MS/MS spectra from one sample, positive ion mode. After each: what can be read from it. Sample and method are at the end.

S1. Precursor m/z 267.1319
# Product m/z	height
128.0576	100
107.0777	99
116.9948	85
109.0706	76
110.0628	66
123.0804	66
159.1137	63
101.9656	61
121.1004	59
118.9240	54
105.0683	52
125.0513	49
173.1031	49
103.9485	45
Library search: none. No confident formula. By mass alone: 173.1031 C6H13N4O2+. Eluted at 292 s.

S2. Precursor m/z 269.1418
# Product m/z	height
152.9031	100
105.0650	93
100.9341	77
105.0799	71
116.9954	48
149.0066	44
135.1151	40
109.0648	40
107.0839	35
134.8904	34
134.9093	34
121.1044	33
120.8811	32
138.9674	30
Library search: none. No confident formula. By mass alone: 109.0648 C7H9O+. Eluted at 322 s.

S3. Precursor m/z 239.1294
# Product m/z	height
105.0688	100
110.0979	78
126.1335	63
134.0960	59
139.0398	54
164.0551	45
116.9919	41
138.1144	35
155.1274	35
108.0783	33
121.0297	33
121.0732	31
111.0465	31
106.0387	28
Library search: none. No confident formula. By mass alone: 134.0960 C9H12N+. Eluted at 298 s.

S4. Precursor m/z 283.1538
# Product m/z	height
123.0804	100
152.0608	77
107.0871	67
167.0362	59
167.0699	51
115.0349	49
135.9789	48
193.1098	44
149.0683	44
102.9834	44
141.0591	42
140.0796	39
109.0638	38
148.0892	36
Tentative composition C15H23O5+. Some main peaks are unassigned, so the spectrum may be mixed. Eluted at 301 s.

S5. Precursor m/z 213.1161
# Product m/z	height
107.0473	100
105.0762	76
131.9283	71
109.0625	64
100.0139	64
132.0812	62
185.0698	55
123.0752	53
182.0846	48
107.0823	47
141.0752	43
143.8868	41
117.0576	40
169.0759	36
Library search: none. No confident formula. Eluted at 302 s.

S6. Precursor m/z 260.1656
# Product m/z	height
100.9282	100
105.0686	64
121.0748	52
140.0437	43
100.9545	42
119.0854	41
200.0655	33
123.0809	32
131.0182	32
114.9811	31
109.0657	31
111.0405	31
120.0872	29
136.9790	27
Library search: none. No confident formula. By mass alone: 119.0854 C9H11+. Eluted at 309 s.

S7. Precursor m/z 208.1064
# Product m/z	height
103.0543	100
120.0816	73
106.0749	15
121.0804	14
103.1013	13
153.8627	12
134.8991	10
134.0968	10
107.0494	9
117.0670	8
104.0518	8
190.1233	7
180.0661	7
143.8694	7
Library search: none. No confident formula. By mass alone: 107.0494 C7H7O+, 103.0543 C8H7+. Eluted at 270 s.

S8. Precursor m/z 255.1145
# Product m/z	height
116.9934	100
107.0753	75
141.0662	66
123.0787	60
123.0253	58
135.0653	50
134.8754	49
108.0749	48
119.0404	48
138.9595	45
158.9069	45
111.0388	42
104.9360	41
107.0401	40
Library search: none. No confident formula. Eluted at 265 s.

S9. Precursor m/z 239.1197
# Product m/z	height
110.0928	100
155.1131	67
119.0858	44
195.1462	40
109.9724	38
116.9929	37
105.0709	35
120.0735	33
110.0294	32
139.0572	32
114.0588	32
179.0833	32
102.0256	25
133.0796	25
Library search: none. No confident formula. By mass alone: 119.0858 C9H11+. Eluted at 276 s.

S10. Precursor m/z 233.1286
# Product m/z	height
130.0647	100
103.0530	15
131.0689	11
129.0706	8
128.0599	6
Tentative composition C13H17N2O2+. The call may need more than this one scan. Confidence 0.82. Eluted at 250 s.
Chance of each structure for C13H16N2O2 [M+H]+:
  N-acetyl-l-tryptophanol, CC(=O)NC(CO)Cc1c[nH]c2ccccc12 (44%)
  none of these (56%)
Fragment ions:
  m/z 129.0706 C10H9+
  m/z 130.0647 C9H8N+

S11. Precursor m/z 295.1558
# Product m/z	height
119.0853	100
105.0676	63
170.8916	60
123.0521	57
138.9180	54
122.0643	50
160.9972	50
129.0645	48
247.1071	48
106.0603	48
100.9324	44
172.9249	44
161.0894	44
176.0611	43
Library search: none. No confident formula. By mass alone: 119.0853 C9H11+. Eluted at 257 s.

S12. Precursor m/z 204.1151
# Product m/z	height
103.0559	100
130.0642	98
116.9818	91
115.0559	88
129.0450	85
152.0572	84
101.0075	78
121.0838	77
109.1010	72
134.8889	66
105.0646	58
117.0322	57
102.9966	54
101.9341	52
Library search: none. No confident formula. By mass alone: 129.0450 C8H5N2+, 109.1010 C8H13+. Eluted at 258 s.

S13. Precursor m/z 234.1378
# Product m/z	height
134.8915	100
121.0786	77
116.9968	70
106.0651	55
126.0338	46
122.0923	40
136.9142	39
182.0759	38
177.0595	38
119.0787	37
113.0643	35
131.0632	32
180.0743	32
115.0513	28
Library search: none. No confident formula. Eluted at 424 s.

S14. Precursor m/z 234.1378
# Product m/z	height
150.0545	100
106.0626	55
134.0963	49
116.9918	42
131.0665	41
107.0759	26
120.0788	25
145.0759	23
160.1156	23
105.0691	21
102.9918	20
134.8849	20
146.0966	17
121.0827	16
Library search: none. No confident formula. Eluted at 248 s.

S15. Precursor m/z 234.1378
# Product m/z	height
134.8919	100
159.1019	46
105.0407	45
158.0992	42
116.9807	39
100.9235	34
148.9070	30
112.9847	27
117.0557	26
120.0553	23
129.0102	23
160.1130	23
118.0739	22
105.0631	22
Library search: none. No confident formula. Eluted at 365 s.

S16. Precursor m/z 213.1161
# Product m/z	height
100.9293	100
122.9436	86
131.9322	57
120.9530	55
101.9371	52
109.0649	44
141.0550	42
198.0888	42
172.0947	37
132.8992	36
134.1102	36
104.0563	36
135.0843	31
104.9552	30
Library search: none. No confident formula. Eluted at 397 s.

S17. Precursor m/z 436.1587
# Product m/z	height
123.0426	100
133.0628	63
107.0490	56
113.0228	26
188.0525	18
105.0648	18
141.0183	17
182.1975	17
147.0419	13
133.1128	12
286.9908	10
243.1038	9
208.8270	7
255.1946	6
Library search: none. No confident formula. By mass alone: 141.0183 C6H5O4+, 113.0228 C5H5O3+, 107.0490 C7H7O+. Eluted at 331 s.

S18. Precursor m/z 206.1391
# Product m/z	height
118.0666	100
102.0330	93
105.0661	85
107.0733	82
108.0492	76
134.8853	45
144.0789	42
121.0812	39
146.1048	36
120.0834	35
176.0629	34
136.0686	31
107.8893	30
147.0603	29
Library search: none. No confident formula. Eluted at 408 s.

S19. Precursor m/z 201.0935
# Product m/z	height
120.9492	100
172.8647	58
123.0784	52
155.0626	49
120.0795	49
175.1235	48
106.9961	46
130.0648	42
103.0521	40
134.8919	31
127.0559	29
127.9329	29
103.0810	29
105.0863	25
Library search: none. No confident formula. Eluted at 387 s.

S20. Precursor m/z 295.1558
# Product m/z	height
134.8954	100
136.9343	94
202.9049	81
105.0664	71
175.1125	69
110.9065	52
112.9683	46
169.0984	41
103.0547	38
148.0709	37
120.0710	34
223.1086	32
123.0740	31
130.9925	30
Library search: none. No confident formula. By mass alone: 103.0547 C8H7+. Eluted at 282 s.

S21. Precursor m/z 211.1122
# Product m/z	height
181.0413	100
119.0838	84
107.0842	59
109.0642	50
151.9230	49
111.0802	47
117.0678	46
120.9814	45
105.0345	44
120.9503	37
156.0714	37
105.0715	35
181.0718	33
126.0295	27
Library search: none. No confident formula. Eluted at 414 s.

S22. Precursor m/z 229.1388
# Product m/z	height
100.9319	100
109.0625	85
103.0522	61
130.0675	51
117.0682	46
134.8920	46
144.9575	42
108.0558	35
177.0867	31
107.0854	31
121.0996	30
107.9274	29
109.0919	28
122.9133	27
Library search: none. No confident formula. Eluted at 341 s.

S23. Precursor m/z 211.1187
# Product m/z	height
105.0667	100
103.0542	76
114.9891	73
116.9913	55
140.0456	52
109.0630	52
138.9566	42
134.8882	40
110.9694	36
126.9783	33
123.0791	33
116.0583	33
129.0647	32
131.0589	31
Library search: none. No confident formula. By mass alone: 140.0456 C5H6N3O2+, 103.0542 C8H7+. Eluted at 423 s.

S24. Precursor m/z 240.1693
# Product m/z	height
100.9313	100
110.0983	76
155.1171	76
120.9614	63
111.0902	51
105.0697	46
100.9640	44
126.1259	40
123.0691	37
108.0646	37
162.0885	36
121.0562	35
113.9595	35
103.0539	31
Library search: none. No confident formula. By mass alone: 105.0697 C8H9+. Eluted at 266 s.

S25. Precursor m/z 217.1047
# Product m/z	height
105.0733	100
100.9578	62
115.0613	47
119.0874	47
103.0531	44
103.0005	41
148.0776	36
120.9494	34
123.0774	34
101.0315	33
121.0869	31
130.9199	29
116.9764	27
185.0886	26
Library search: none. No confident formula. Eluted at 304 s.

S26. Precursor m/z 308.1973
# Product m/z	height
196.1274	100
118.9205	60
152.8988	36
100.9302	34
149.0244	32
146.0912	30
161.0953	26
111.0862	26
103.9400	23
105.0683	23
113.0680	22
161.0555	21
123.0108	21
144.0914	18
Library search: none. No confident formula. Eluted at 262 s.

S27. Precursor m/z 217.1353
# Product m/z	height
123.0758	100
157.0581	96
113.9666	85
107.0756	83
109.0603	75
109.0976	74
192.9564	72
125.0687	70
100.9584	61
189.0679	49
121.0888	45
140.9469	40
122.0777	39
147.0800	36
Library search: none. No confident formula. Eluted at 413 s.

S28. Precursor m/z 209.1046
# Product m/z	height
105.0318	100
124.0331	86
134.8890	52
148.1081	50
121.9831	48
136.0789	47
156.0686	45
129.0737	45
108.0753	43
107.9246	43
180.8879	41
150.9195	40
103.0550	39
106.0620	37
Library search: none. No confident formula. Eluted at 289 s.

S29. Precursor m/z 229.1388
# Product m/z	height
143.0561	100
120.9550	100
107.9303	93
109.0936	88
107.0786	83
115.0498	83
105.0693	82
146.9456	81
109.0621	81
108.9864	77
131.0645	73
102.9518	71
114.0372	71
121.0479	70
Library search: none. No confident formula. Eluted at 303 s.

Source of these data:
Acquired on: 6530 QTOF/MS
Run type: blank
Study: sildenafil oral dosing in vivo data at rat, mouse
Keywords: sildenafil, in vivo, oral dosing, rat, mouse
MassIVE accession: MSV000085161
